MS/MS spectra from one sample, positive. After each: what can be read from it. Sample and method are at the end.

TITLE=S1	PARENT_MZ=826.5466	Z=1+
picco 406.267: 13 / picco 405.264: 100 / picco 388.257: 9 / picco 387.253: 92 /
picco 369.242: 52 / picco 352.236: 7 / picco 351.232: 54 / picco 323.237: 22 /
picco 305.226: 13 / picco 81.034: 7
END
Tentatively 3a-7,12-diketo-cholanic-acid, CC(CCC(=O)O)C1CCC2C3C(=O)CC4CC(O)CCC4(C)C3CC(=O)C12C or a related isomer (C24H36O5, [2M+NH4]+). Class: Steroids and steroid derivatives. This ion alone may not settle the call. Observed at 4.4 min.
Peak assignments: 405.264 C24H37O5+; 387.253 C24H35O4+; 369.242 C24H33O3+; 351.232 C24H31O2+; 323.237 C23H31O+; 305.226 C23H29+; 81.034 C5H5O+

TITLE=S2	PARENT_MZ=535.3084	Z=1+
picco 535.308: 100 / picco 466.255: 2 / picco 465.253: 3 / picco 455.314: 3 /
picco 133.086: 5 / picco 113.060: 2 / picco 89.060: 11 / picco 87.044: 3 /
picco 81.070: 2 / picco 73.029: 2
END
Small ions: 113.060 C6H9O2+, 89.060 C4H9O2+, 87.044 C4H7O2+, 81.070 C6H9+, 73.029 C3H5O2+. Observed at 4.5 min.

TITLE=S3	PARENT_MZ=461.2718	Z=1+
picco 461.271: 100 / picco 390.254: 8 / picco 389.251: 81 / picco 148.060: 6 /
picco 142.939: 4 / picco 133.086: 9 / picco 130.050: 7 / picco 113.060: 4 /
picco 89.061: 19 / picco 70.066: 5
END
C21H42NaO9+; most likely C21H42O9 as [M+Na]+. No structure assigned. This scan alone may not settle the call. Observed at 4.2 min.
Structure candidates for C21H42O9 [M+Na]+, most likely first: CCCCCCOCCOCCOCCOCCOCCOCCOCCC(=O)O, p=35%; CC(O)COC(C)COC(C)COC(C)COC(C)COC(C)COCCC(=O)O, p=15%; something else, p=50%
Peak assignments: 461.271 C21H42NaO9+ precursor; 389.251 C18H38NaO7+; 113.060 C6H9O2+

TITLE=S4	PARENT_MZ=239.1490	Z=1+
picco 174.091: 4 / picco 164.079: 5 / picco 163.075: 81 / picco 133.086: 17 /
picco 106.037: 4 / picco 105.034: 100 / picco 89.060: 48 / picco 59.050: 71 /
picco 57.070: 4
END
[M+H]+ of C10H22O6; best candidate, uncertain: pentaethylene glycol, OCCOCCOCCOCCOCCO. Observed at 4.2 min.
Structure candidates for C10H22O6 [M+H]+, most likely first: pentaethylene glycol, OCCOCCOCCOCCOCCO, p=52%; something else, p=48%
Peak assignments: 105.034 C7H5O+; 89.060 C4H9O2+; 59.050 C3H7O+

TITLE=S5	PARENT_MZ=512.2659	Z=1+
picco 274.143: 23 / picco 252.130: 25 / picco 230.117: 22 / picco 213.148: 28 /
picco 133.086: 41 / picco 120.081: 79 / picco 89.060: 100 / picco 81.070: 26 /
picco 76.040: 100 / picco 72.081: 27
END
Best ion formula, uncertain: C26H42NO7S+. Class: Steroids and steroid derivatives. This scan alone may not settle the call. Observed at 4.5 min.
Structure candidates, most likely first: CC(CCC(=O)NCC(=O)O)C1CCC2C3CC=C4CC(OS(=O)(=O)O)CCC4(C)C3CCC12C as [M+H]+, p=9%; CC(CCC(=O)NCC(=O)O)C1CCC2C3C(O)CC4CC(OS(=O)(=O)O)CCC4(C)C3CCC12C as [M+H-H2O]+, p=3%; something else, p=88%
Peak assignments: 274.143 C16H20NO3+; 230.117 C14H16NO2+; 213.148 C12H21O3+; 120.081 C8H10N+; 81.070 C6H9+; 76.040 C2H6NO2+; 72.081 C4H10N+

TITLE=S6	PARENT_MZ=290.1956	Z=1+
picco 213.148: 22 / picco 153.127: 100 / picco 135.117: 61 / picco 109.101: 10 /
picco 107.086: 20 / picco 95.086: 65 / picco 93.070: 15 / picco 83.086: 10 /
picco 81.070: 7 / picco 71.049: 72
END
C14H28NO5+; most likely C14H24O5 as [M+NH4]+. No structure assigned. Observed at 4.5 min.
Peak assignments: 213.148 C12H21O3+; 153.127 C10H17O+; 135.117 C10H15+; 109.101 C8H13+; 107.086 C8H11+; 95.086 C7H11+; 93.070 C7H9+; 83.086 C6H11+; 81.070 C6H9+; 71.049 C4H7O+

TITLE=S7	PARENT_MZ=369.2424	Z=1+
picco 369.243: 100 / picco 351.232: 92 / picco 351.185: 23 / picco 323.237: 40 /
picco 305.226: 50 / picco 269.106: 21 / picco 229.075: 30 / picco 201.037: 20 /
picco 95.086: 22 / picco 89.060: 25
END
C24H33O3+; most likely C24H36O5 as [M+H-2H2O]+. No structure assigned. Class: Steroids and steroid derivatives. Observed at 4.4 min.
Peak assignments: 369.243 C24H33O3+ precursor; 351.232 C24H31O2+; 323.237 C23H31O+; 305.226 C23H29+; 95.086 C7H11+

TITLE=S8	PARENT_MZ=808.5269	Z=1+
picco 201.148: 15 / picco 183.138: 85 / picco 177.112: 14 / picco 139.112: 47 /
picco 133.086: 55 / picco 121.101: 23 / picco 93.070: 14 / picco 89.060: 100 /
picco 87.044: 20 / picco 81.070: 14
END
C37H78NO17+; most likely C37H74O17 as [M+NH4]+. No structure assigned. Observed at 4.4 min.
Peak assignments: 201.148 C11H21O3+; 183.138 C11H19O2+; 177.112 C8H17O4+; 139.112 C9H15O+; 121.101 C9H13+; 93.070 C7H9+; 89.060 C4H9O2+; 87.044 C4H7O2+; 81.070 C6H9+

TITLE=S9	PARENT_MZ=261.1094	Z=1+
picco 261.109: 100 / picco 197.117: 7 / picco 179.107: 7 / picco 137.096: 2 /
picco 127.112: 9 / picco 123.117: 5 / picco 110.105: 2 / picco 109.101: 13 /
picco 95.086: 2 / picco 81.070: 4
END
C13H18NaO4+; most likely C13H18O4 as [M+Na]+. No structure assigned. Class: Benzene and substituted derivatives. This ion alone may not settle the call. Observed at 4.2 min.
Peak assignments: 261.109 C13H18NaO4+ precursor; 197.117 C11H17O3+; 179.107 C11H15O2+; 137.096 C9H13O+; 127.112 C8H15O+; 123.117 C9H15+; 109.101 C8H13+; 95.086 C7H11+; 81.070 C6H9+

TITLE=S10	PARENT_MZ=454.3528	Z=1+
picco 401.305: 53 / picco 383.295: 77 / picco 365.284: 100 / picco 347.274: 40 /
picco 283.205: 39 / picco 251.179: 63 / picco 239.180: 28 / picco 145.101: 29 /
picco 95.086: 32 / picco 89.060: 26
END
C26H48NO5+; most likely C26H44O5 as [M+NH4]+. No structure assigned. Observed at 4.5 min.
Peak assignments: 401.305 C26H41O3+; 383.295 C26H39O2+; 365.284 C26H37O+; 239.180 C18H23+; 145.101 C11H13+; 95.086 C7H11+

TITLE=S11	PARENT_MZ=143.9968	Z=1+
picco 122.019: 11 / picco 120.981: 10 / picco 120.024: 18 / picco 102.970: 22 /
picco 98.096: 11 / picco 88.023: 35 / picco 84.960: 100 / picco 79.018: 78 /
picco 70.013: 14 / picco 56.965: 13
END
Reads as inorganic or metal-containing ion. This scan alone may not settle the call. Observed at 4.4 min.

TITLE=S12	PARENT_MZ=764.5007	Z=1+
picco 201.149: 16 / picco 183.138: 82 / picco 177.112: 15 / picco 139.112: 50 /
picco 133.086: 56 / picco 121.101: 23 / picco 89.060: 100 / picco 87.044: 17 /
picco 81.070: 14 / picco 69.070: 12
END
C35H74NO16+; most likely C35H70O16 as [M+NH4]+. No structure assigned. Observed at 4.4 min.
Peak assignments: 201.149 C11H21O3+; 183.138 C11H19O2+; 177.112 C8H17O4+; 139.112 C9H15O+; 121.101 C9H13+; 89.060 C4H9O2+; 87.044 C4H7O2+; 81.070 C6H9+; 69.070 C5H9+

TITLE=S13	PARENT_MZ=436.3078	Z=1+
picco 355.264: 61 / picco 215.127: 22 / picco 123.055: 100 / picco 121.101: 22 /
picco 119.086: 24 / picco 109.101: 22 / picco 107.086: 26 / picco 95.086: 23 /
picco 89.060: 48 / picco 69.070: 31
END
Small ions: 123.055 C6H7N2O+, 121.101 C9H13+, 119.086 C9H11+, 109.101 C8H13+, 107.086 C8H11+, 95.086 C7H11+, 89.060 C4H9O2+, 69.070 C5H9+. Observed at 4.3 min.

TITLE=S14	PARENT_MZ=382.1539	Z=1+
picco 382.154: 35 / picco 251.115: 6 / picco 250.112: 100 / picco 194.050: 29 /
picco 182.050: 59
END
[M+H]+ of C16H23N5O4S, probably CSc1nc(NCC=C(C)C)c2ncn(C3OC(CO)C(O)C3O)c2n1. Class: Purine nucleosides. Observed at 4.3 min.
Structure candidates for C16H23N5O4S [M+H]+, most likely first: CSc1nc(NCC=C(C)C)c2ncn(C3OC(CO)C(O)C3O)c2n1, p=75%; something else, p=25%
Peak assignments: 382.154 C16H24N5O4S+ precursor; 250.112 C11H16N5S+ (*n1cnc2c(NCC=C(C)C)nc(SC)nc21); 194.050 C7H8N5S+; 182.050 C6H8N5S+

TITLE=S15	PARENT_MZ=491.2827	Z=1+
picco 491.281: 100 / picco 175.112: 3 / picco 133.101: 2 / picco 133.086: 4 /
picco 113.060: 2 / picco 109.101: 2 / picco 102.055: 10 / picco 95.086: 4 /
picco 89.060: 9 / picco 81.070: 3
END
Small ions: 113.060 C6H9O2+, 109.101 C8H13+, 102.055 C4H8NO2+, 95.086 C7H11+, 89.060 C4H9O2+, 81.070 C6H9+. Observed at 4.5 min.

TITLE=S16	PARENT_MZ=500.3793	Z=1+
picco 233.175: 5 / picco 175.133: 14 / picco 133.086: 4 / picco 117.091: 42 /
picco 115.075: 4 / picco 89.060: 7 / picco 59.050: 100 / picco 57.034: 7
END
[M+NH4]+ of C24H50O9, probably PPG (8), CC(O)COC(C)COC(C)COC(C)COC(C)COC(C)COC(C)COC(C)CO. Class: Organooxygen compounds. Observed at 4.5 min.
Structure candidates for C24H50O9 [M+NH4]+, most likely first: PPG (8), CC(O)COC(C)COC(C)COC(C)COC(C)COC(C)COC(C)COC(C)CO, p=72%; CC(O)COC(C)COC(C)COC(C)COCC(C)OCC(C)OCC(C)OCC(C)O, p=6%; something else, p=22%
Peak assignments: 233.175 C12H25O4+; 175.133 C9H19O3+; 117.091 C6H13O2+; 89.060 C4H9O2+ (*COC(C)CO); 59.050 C3H7O+; 57.034 C3H5O+

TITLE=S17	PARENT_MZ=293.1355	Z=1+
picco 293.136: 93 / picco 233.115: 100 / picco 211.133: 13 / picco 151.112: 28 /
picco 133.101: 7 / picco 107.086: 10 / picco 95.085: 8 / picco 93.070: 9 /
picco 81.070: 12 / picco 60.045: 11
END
Best ion formula, uncertain: C14H22NaO5+. Observed at 4.3 min.
Peak assignments: 293.136 C14H22NaO5+ precursor; 233.115 C12H18NaO3+; 211.133 C12H19O3+; 151.112 C10H15O+; 107.086 C8H11+; 95.085 C7H11+; 93.070 C7H9+; 81.070 C6H9+

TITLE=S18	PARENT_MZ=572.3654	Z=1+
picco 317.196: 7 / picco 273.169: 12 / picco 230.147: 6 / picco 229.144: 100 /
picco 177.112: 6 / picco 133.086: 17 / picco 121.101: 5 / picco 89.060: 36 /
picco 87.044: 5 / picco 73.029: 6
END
[M+NH4]+ of C26H50O12; best candidate, uncertain: O=C(CCCCCCCCC(=O)OCCOCCOCCOCCO)OCCOCCOCCOCCO. Observed at 4.3 min.
Structure candidates for C26H50O12 [M+NH4]+, most likely first: O=C(CCCCCCCCC(=O)OCCOCCOCCOCCO)OCCOCCOCCOCCO, p=65%; something else, p=35%
Peak assignments: 273.169 C14H25O5+; 229.144 C12H21O4+; 177.112 C8H17O4+; 121.101 C9H13+; 89.060 C4H9O2+; 87.044 C4H7O2+; 73.029 C3H5O2+

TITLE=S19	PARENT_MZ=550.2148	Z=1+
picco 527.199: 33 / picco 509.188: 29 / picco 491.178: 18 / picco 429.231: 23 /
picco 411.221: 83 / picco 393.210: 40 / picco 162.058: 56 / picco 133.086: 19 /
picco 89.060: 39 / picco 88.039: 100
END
Small ions: 89.060 C4H9O2+, 88.039 C3H6NO2+. Observed at 4.4 min.

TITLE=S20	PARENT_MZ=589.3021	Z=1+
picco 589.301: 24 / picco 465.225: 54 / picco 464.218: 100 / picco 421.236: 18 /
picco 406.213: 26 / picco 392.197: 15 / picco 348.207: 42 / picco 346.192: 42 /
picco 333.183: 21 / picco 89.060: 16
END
C33H41N4O6+; most likely C33H40N4O6 as [M+H]+. No structure assigned. Class: Tetrapyrroles and derivatives. Observed at 4.5 min.
Structure candidates for C33H40N4O6 [M+H]+, most likely first: CC=C1C(=CC2=NC(=Cc3[nH]c(CC4NC(=O)C(CC)=C4C)c(C)c3CCC(=O)O)C(CCC(=O)O)=C2C)NC(=O)C1C (in silico), p=10%; something else, p=90%
Peak assignments: 589.301 C33H41N4O6+ precursor; 464.218 C26H30N3O5+; 406.213 C24H28N3O3+; 392.197 C23H26N3O3+; 348.207 C22H26N3O+; 346.192 C22H24N3O+

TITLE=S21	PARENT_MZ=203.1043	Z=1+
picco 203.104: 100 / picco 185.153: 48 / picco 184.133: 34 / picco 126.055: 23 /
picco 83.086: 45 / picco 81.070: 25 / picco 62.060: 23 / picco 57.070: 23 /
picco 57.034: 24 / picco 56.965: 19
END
Small ions: 126.055 C6H8NO2+, 83.086 C6H11+, 81.070 C6H9+, 62.060 C2H8NO+, 57.070 C4H9+, 57.034 C3H5O+. Observed at 4.3 min.

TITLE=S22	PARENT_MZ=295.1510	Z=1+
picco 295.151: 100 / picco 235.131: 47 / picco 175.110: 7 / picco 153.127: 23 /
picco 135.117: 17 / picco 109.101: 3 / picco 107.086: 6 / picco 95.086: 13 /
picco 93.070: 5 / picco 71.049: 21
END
C14H24NaO5+; most likely C14H24O5 as [M+Na]+. No structure assigned. This scan alone may not settle the call. Observed at 4.5 min.
Peak assignments: 295.151 C14H24NaO5+ precursor; 235.131 C12H20NaO3+; 175.110 C10H16NaO+; 153.127 C10H17O+; 135.117 C10H15+; 109.101 C8H13+; 107.086 C8H11+; 95.086 C7H11+; 93.070 C7H9+; 71.049 C4H7O+

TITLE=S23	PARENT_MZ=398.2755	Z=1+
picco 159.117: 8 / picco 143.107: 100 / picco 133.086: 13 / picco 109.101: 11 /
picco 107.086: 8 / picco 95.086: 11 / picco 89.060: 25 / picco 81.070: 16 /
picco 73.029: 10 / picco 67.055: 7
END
Best ion formula, uncertain: C18H40NO8+. This scan alone may not settle the call. Observed at 4.4 min.
Peak assignments: 159.117 C12H15+; 143.107 C8H15O2+; 109.101 C8H13+; 107.086 C8H11+; 95.086 C7H11+; 89.060 C4H9O2+; 81.070 C6H9+; 73.029 C3H5O2+; 67.055 C5H7+

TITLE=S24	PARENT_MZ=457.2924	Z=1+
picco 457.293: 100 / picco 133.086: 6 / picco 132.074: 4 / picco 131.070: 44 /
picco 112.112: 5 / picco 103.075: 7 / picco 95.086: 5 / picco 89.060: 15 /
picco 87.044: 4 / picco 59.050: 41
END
Small ions: 131.070 C6H11O3+, 112.112 C7H14N+, 103.075 C5H11O2+, 95.086 C7H11+, 89.060 C4H9O2+, 87.044 C4H7O2+, 59.050 C3H7O+. Observed at 4.2 min.

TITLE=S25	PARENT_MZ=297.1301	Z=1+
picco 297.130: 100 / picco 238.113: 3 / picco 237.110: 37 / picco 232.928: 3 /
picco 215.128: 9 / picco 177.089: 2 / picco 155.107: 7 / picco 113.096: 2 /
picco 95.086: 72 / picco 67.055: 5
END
C13H22NaO6+; most likely C13H22O6 as [M+Na]+. No structure assigned. Observed at 4.5 min.
Structure candidates for C13H22O6 [M+Na]+, most likely first: (3,5-diacetyloxy-2,4-dimethylpentyl) acetate, CC(=O)OCC(C)C(OC(C)=O)C(C)COC(C)=O, p=5%; 2,2-bis(acetyloxymethyl)pentyl acetate, CCCC(COC(C)=O)(COC(C)=O)COC(C)=O, p=5%; 4,7-diacetyloxyheptyl acetate, CC(=O)OCCCC(CCCOC(C)=O)OC(C)=O, p=4%; something else, p=86%
Peak assignments: 297.130 C13H22NaO6+ precursor; 237.110 C11H18NaO4+; 215.128 C11H19O4+; 155.107 C9H15O2+; 95.086 C7H11+; 67.055 C5H7+

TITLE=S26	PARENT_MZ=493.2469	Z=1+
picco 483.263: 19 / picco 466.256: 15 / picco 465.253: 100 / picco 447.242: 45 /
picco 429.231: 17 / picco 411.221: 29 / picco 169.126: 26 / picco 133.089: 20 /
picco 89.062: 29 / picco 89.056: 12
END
Losses from the precursor: CO to 465.253, CH2O2 to 447.242, CH2O2 + H2O to 429.231. Observed at 4.3 min.

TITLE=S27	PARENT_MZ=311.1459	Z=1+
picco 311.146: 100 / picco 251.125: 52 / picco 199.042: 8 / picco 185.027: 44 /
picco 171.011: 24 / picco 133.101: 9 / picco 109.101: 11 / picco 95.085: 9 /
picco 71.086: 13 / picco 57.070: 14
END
Best ion formula, uncertain: C14H24NaO6+. Observed at 4.4 min.
Peak assignments: 311.146 C14H24NaO6+ precursor; 251.125 C12H20NaO4+; 109.101 C8H13+; 95.085 C7H11+; 71.086 C5H11+; 57.070 C4H9+

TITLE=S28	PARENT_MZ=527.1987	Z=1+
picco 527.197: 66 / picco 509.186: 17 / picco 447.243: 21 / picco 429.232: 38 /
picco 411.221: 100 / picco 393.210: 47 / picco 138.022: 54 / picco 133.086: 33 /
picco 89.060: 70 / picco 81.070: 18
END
Losses from the precursor: SO3 to 447.243. Small ions: 89.060 C4H9O2+, 81.070 C6H9+. Ranked ion formulas (unconfirmed): C23H35N4O6S2+, score 0.15. Observed at 4.3 min.

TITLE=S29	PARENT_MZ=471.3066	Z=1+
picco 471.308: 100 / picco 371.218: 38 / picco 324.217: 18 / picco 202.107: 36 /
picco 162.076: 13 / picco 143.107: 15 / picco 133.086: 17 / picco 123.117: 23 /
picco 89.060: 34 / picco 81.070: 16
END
Best ion formula, uncertain: C24H43N2O7+. This scan alone may not settle the call. Observed at 4.5 min.
Peak assignments: 471.308 C24H43N2O7+ precursor; 371.218 C18H31N2O6+; 324.217 C18H30NO4+; 202.107 C9H16NO4+; 162.076 C6H12NO4+; 143.107 C8H15O2+; 123.117 C9H15+; 81.070 C6H9+

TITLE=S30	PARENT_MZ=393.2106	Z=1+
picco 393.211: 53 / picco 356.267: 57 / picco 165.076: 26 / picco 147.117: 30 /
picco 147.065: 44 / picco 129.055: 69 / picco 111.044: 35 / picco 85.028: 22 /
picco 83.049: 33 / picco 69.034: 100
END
Best ion formula, uncertain: C18H33O9+. This ion alone may not settle the call. Observed at 4.3 min.
Peak assignments: 393.211 C18H33O9+ precursor; 165.076 C6H13O5+; 147.117 C11H15+; 147.065 C6H11O4+; 129.055 C6H9O3+; 111.044 C6H7O2+; 85.028 C4H5O2+; 83.049 C5H7O+; 69.034 C4H5O+

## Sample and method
Organism: Homo sapiens
Mass spectrometer: Q Exactive
Study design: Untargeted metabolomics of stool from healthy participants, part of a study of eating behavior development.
Material: stool
Extract: ethanol-water (9:1)
Clinical group: healthy
Method: C18 RP-UHPLC, Q Exactive, positive mode
Study: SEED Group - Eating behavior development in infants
